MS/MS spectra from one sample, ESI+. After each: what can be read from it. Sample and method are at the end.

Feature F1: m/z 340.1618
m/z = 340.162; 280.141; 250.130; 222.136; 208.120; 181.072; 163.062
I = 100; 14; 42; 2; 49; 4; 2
Losses from the precursor: C2H4O2 to 280.141, C5H8O4 to 208.120. No formula scored well. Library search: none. It comes off at 4.1 min.

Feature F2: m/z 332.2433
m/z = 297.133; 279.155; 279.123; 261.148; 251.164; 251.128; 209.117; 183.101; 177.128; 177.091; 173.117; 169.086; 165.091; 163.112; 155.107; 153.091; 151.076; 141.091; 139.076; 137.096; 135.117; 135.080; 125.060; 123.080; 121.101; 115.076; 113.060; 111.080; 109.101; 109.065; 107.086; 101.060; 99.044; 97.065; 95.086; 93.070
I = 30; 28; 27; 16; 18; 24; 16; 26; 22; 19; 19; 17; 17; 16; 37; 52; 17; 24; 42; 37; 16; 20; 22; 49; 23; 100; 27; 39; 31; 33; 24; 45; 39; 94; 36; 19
label = -; -; -; -; C15H23O3+ loss of C2H11NO2; -; -; -; C12H17O+ loss of C5H17NO4; C11H13O2+ loss of C6H21NO3; C9H17O3+ loss of C8H17NO2; C9H13O3+ loss of C8H21NO2; C10H13O2+ loss of C7H21NO3; C11H15O+ loss of C6H19NO4; C9H15O2+ loss of C8H19NO3; C9H13O2+ loss of C8H21NO3; C9H11O2+ loss of C8H23NO3; C8H13O2+ loss of C9H21NO3; C8H11O2+ loss of C9H23NO3; -; C10H15+ loss of C7H19NO5; C9H11O+ loss of C8H23NO4; C7H9O2+; -; -; C6H11O2+; C6H9O2+; C7H11O+; C8H13+; C7H9O+; C8H11+; C5H9O2+; C5H7O2+; C6H9O+; C7H11+; C7H9+
Ion C17H34NO5+, likely [M+NH4]+ of C17H30O5; structure open. Confidence 0.82. It comes off at 4.1 min.

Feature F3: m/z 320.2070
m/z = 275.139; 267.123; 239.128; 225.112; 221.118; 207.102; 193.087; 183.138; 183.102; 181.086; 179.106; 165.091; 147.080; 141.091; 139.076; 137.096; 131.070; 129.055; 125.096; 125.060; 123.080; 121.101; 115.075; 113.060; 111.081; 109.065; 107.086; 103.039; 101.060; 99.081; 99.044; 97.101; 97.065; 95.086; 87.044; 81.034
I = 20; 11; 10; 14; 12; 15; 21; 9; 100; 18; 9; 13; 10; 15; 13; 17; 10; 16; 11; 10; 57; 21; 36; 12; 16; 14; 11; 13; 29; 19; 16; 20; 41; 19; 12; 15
label = -; -; C13H19O4+ loss of C2H11NO2; C12H17O4+ loss of C3H13NO2; C13H17O3+ loss of C2H13NO3; C12H15O3+ loss of C3H15NO3; -; C11H19O2+ loss of C4H11NO4; -; -; -; C10H13O2+ loss of C5H17NO4; C10H11O+ loss of C5H19NO5; C8H13O2+ loss of C7H17NO4; C8H11O2+ loss of C7H19NO4; -; C6H11O3+ loss of C9H19NO3; C6H9O3+ loss of C9H21NO3; C8H13O+ loss of C7H17NO5; C7H9O2+ loss of C8H21NO4; -; -; C6H11O2+; C6H9O2+; C7H11O+; C7H9O+; C8H11+; C4H7O3+; C5H9O2+; C6H11O+; C5H7O2+; C7H13+; C6H9O+; C7H11+; C4H7O2+; C5H5O+
Ion formula probably C15H30NO6+. Confidence 0.53. It comes off at 4.1 min.

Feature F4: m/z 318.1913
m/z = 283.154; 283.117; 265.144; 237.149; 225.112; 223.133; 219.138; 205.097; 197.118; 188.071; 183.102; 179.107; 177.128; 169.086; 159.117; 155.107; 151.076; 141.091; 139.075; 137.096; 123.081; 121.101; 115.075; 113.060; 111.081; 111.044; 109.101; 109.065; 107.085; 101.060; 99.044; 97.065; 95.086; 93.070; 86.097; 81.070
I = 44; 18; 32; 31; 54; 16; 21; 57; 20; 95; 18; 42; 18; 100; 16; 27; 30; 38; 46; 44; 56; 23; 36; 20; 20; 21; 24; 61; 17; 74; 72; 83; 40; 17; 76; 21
label = C15H23O5+ loss of H2O + NH3; -; C15H21O4+ loss of 2 H2O + NH3; C14H21O3+ loss of CH7NO3; C12H17O4+ loss of C3H11NO2; C13H19O3+ loss of C2H9NO3; C14H19O2+ loss of CH9NO4; -; C11H17O3+ loss of C4H11NO3; -; C10H15O3+ loss of C5H13NO3; -; C12H17O+ loss of C3H11NO5; C9H13O3+ loss of C6H15NO3; -; C9H15O2+ loss of C6H13NO4; C9H11O2+ loss of C6H17NO4; C8H13O2+ loss of C7H15NO4; C8H11O2+ loss of C7H17NO4; -; -; -; C6H11O2+; C6H9O2+; C7H11O+; C6H7O2+; C8H13+; C7H9O+; C8H11+; C5H9O2+; C5H7O2+; C6H9O+; C7H11+; C7H9+; -; C6H9+
Ion formula probably C15H28NO6+. The call may need more than this one scan. Confidence 0.74. It comes off at 4.1 min.

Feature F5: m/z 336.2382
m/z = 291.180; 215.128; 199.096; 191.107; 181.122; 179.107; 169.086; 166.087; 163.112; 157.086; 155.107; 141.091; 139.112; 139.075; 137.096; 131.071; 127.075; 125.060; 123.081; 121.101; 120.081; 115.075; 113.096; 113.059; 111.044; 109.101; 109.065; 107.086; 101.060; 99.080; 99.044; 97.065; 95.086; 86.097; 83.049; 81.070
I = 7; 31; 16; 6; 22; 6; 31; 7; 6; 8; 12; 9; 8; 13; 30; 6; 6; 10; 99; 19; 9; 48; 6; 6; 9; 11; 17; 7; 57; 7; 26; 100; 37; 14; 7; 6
label = C14H27O6+ loss of C2H7N; -; -; -; C11H17O2+ loss of C5H17NO4; C11H15O2+ loss of C5H19NO4; C9H13O3+ loss of C7H21NO3; C9H12NO2+ loss of C7H22O4; C11H15O+ loss of C5H19NO5; C8H13O3+ loss of C8H21NO3; C9H15O2+ loss of C7H19NO4; C8H13O2+ loss of C8H21NO4; C9H15O+ loss of C7H19NO5; C8H11O2+ loss of C8H23NO4; -; C6H11O3+; C7H11O2+; C7H9O2+; -; -; -; C6H11O2+; C7H13O+; C6H9O2+; C6H7O2+; C8H13+; C7H9O+; C8H11+; C5H9O2+; C6H11O+; C5H7O2+; C6H9O+; C7H11+; -; C5H7O+; C6H9+
Ion C16H34NO6+, likely [M+NH4]+ of C16H30O6; structure open. Confidence 0.77. It comes off at 4.1 min.

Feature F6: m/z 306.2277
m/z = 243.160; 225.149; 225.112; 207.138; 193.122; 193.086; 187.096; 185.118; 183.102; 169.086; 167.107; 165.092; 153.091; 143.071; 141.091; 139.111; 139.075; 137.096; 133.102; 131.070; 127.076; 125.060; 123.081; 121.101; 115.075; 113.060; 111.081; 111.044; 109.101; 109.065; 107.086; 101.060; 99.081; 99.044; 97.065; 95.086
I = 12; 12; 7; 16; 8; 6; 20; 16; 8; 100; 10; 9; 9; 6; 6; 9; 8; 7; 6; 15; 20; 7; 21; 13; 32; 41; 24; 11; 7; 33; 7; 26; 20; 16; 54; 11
label = C13H23O4+ loss of C2H9NO; C13H21O3+ loss of C2H11NO2; -; C13H19O2+ loss of C2H13NO3; C12H17O2+ loss of C3H15NO3; -; -; -; -; -; C10H15O2+ loss of C5H17NO3; C10H13O2+ loss of C5H19NO3; C9H13O2+ loss of C6H19NO3; C7H11O3+ loss of C8H21NO2; C8H13O2+ loss of C7H19NO3; C9H15O+ loss of C6H17NO4; C8H11O2+ loss of C7H21NO3; -; -; C6H11O3+ loss of C9H21NO2; C7H11O2+ loss of C8H21NO3; C7H9O2+ loss of C8H23NO3; -; -; C6H11O2+ loss of C9H21NO3; C6H9O2+ loss of C9H23NO3; C7H11O+ loss of C8H21NO4; C6H7O2+ loss of C9H25NO3; C8H13+ loss of C7H19NO5; C7H9O+ loss of C8H23NO4; C8H11+ loss of C7H21NO5; C5H9O2+; C6H11O+; C5H7O2+; C6H9O+; C7H11+
Ion C15H32NO5+, likely [M+NH4]+ of C15H28O5; structure open. Confidence 0.75. It comes off at 4.2 min.

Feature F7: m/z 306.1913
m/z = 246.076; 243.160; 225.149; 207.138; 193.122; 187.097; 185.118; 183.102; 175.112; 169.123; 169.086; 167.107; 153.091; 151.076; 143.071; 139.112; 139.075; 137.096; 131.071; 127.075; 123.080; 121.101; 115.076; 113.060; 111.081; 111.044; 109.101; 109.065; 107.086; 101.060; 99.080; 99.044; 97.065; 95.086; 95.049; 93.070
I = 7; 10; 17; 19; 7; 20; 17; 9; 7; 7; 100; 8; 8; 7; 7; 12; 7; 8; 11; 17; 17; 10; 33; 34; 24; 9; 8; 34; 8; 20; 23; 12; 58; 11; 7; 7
label = -; C13H23O4+ loss of CH5NO2; C13H21O3+ loss of CH7NO3; C13H19O2+ loss of CH9NO4; C12H17O2+ loss of C2H11NO4; C9H15O4+ loss of C5H13NO2; C10H17O3+ loss of C4H11NO3; -; C12H15O+ loss of C2H13NO5; C10H17O2+ loss of C4H11NO4; -; C10H15O2+ loss of C4H13NO4; C9H13O2+ loss of C5H15NO4; C9H11O2+ loss of C5H17NO4; C7H11O3+ loss of C7H17NO3; C9H15O+ loss of C5H13NO5; C8H11O2+ loss of C6H17NO4; -; C6H11O3+ loss of C8H17NO3; C7H11O2+ loss of C7H17NO4; -; -; C6H11O2+ loss of C8H17NO4; C6H9O2+ loss of C8H19NO4; C7H11O+ loss of C7H17NO5; C6H7O2+ loss of C8H21NO4; C8H13+ loss of C6H15NO6; C7H9O+ loss of C7H19NO5; C8H11+ loss of C6H17NO6; C5H9O2+; C6H11O+; C5H7O2+; C6H9O+; C7H11+; C6H7O+; C7H9+
Ion formula probably C14H28NO6+. This scan alone may not settle the call. Confidence 0.79. It comes off at 4.2 min.

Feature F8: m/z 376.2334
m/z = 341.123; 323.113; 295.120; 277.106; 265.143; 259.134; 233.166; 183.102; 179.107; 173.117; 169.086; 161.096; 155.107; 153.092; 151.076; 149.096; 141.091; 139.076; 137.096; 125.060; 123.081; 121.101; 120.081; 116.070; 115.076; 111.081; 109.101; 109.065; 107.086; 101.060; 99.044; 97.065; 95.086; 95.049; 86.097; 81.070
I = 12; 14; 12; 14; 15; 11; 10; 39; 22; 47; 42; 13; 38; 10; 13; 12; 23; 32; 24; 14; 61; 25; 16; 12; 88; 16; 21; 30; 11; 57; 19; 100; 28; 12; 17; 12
label = -; -; -; -; C15H21O4+ loss of C3H13NO3; C16H19O3+ loss of C2H15NO4; -; C10H15O3+ loss of C8H19NO4; C11H15O2+ loss of C7H19NO5; C9H17O3+; C9H13O3+; C11H13O+; C9H15O2+; C9H13O2+; C9H11O2+; C10H13O+; C8H13O2+; C8H11O2+; -; C7H9O2+; -; -; C8H10N+; C5H10NO2+; C6H11O2+; C7H11O+; C8H13+; C7H9O+; C8H11+; C5H9O2+; C5H7O2+; C6H9O+; C7H11+; C6H7O+; C5H12N+; C6H9+
Ion formula probably C18H34NO7+. Confidence 0.76. It comes off at 4.2 min.

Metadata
Organism or sample type: Pseudo-nitzschia cuspidata
Mass spectrometer: Q Exactive
This injection: method: Q Exactive; treatment: jasmonic acid
Title: 220420 PcuspJA EnvMetabOrbi
Accession: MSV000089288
